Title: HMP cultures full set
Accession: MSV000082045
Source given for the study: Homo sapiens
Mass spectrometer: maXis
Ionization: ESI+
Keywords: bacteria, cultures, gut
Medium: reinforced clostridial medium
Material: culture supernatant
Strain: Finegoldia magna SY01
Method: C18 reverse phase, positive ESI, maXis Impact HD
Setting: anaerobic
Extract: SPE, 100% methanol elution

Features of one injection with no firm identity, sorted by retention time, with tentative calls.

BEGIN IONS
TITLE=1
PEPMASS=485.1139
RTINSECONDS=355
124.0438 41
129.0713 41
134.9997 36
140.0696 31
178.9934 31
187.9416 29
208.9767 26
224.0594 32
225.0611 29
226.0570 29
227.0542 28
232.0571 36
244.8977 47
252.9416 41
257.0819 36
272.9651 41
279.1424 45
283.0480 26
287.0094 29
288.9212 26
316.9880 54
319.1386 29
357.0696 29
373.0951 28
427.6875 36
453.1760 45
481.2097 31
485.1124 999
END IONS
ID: Ion formula probably C23H21F3N2NaO3S+. Another ion of the same compound would help confirm this. Estimated probability 0.54.
Peak formulas, by exact mass: 124.0438 C3H10NO2S+; 129.0713 C7H10FO+; 140.0696 C7H10NO2+; 225.0611 C9H9F3N2Na+; 485.1124 precursor

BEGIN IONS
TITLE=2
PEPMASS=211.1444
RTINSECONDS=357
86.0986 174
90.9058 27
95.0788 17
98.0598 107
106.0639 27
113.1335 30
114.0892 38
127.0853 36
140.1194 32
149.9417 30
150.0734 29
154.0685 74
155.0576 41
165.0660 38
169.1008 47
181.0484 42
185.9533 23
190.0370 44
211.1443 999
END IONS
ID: C11H19N2O2+; most likely C11H18N2O2 as [M+H]+. No structure assigned.

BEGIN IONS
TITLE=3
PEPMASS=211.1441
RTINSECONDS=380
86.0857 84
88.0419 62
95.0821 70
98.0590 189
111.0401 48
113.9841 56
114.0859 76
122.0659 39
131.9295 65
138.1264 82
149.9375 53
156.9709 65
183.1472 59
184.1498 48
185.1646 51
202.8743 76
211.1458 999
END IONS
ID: C11H19N2O2+; most likely C11H18N2O2 as [M+H]+. No structure assigned.

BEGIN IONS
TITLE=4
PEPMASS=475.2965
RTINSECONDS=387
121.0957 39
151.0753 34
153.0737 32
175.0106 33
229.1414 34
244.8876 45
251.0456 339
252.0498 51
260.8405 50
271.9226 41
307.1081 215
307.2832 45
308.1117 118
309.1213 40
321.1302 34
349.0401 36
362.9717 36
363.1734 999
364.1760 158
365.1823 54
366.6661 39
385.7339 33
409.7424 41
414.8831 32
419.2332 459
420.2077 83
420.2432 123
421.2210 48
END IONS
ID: [M+H]+ of C28H43O4P; best candidate, uncertain: bis(2,4-ditert-butylphenyl) hydrogen phosphate, CC(C)(C)c1ccc(OP(=O)(O)Oc2ccc(C(C)(C)C)cc2C(C)(C)C)c(C(C)(C)C)c1. Estimated probability 0.53.
Peak formulas, by exact mass: 251.0456 C12H12O4P+; 307.1081 C16H20O4P+; 363.1734 C20H28O4P+; 419.2332 C24H36O4P+ (loss of C4H8); 420.2432 C24H37O4P+•
Structure candidates for C28H43O4P [M+H]+, most likely first: 53% bis(2,4-ditert-butylphenyl) hydrogen phosphate, CC(C)(C)c1ccc(OP(=O)(O)Oc2ccc(C(C)(C)C)cc2C(C)(C)C)c(C(C)(C)C)c1; 4% bis(3,5-ditert-butylphenyl) hydrogen phosphate, CC(C)(C)c1cc(OP(=O)(O)Oc2cc(C(C)(C)C)cc(C(C)(C)C)c2)cc(C(C)(C)C)c1; 43% something else

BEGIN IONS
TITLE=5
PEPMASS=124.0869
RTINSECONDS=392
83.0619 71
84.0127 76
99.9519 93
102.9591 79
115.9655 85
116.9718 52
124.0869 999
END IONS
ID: Ion formula C6H10N3+; adduct and structure open. A better scan would help confirm this.

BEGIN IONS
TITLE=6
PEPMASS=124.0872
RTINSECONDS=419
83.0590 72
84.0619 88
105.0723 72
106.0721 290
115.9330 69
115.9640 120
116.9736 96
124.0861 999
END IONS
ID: Ion formula C6H10N3+; adduct and structure open. A better scan would help confirm this.

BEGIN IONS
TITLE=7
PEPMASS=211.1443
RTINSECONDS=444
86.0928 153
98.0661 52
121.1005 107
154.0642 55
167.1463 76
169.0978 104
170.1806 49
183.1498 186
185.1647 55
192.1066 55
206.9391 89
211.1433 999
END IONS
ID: C11H19N2O2+; most likely C11H18N2O2 as [M+H]+. No structure assigned.

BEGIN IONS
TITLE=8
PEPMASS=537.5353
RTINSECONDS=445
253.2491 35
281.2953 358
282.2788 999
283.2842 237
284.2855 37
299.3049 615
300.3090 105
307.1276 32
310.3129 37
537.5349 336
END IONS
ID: [M+H]+ of C34H68N2O2; a weak lead is N-[2-(hexadecanoylamino)ethyl]hexadecanamide, CCCCCCCCCCCCCCCC(=O)NCCNC(=O)CCCCCCCCCCCCCCC or something close to it. Likely class: Fatty Acyls. Estimated probability 0.66.
Peak formulas, by exact mass: 281.2953 C18H37N2+; 282.2788 C18H36NO+; 299.3049 C18H39N2O+; 537.5349 precursor
Structure candidates for C34H68N2O2 [M+H]+, most likely first: 66% N-[2-(hexadecanoylamino)ethyl]hexadecanamide, CCCCCCCCCCCCCCCC(=O)NCCNC(=O)CCCCCCCCCCCCCCC; 34% something else

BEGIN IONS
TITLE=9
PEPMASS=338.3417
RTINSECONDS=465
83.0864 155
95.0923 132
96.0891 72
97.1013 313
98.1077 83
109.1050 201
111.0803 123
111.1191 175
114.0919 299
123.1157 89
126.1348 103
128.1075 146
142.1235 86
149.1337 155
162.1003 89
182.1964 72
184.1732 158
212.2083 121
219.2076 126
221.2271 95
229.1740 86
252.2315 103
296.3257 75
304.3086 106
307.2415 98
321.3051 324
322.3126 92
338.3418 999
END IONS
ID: Ion formula probably C22H44NO+.

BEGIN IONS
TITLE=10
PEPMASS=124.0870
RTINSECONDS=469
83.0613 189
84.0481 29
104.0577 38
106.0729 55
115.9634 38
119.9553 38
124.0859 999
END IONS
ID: Ion formula C6H10N3+; adduct and structure open.

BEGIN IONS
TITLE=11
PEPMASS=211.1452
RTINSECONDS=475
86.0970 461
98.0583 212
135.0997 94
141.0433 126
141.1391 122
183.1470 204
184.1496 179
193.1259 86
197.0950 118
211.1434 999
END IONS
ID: Ion formula probably C11H19N2O2+.

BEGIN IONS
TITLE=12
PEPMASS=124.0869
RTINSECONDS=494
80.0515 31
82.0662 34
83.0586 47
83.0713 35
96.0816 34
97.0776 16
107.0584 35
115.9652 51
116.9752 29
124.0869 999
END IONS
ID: Ion formula C6H10N3+; adduct and structure open.

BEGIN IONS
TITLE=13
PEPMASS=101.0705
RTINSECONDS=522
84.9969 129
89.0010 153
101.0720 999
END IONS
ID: Ion formula probably C4H9N2O+. A better scan would help confirm this.

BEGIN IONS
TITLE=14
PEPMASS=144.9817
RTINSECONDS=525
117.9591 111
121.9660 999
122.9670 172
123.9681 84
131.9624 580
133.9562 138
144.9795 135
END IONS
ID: Likely inorganic or metal-containing ion. Estimated probability 0.80.

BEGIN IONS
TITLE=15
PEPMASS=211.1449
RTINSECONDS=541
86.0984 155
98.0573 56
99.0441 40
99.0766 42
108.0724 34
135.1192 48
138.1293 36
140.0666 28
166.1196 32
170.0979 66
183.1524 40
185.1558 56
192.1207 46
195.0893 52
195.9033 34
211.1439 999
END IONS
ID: Ion formula C11H19N2O2+; adduct and structure open. A better scan would help confirm this.

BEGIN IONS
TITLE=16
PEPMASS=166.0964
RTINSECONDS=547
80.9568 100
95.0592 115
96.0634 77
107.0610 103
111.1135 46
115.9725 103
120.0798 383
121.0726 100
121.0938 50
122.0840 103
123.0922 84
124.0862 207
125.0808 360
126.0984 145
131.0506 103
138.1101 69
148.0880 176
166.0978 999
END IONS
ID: Ion formula probably C8H12N3O+. A better scan would help confirm this.

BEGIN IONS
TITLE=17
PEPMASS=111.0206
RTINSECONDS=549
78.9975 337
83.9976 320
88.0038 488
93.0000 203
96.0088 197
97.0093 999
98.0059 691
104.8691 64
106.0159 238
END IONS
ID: Ion formula C2H8O3P+; adduct and structure open. A better scan would help confirm this. Much of the strong signal is not assigned to this ion.

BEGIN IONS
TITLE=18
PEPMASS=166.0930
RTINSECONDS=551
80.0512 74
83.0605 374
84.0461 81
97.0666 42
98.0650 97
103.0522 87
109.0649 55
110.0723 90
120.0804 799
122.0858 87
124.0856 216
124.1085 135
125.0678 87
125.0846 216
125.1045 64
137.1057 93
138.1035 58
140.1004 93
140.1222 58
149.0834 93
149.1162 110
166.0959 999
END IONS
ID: Not annotated.

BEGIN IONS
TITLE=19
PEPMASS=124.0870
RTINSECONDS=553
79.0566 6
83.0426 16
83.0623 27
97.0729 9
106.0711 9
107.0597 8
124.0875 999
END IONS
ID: Ion formula probably C6H10N3+.
